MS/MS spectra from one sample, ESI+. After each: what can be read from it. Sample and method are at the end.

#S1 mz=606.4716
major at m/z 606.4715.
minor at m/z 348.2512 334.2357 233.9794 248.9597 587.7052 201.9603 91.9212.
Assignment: Tentative formulas, best first: C36H64NO6+ (score 0.08, explains 65%). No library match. RT = 6.8 min

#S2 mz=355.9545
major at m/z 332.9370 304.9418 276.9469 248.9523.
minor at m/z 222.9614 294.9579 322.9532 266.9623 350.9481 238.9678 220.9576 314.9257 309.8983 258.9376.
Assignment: Reads as inorganic or metal-containing ion. RT = 8.3 min

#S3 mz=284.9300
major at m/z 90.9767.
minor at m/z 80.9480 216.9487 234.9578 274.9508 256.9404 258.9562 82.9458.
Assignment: Reads as inorganic or metal-containing ion. RT = 0.6 min

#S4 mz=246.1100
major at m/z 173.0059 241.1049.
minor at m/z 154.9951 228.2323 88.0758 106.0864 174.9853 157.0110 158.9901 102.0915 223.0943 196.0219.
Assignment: No formula scored well. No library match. RT = 4.6 min

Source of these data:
MS platform: Q-Exactive
Study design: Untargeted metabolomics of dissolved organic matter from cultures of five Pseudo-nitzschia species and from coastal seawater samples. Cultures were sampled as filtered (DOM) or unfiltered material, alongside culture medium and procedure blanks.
Run type: blank
Dataset: Pseudonitzschia Metabolomes
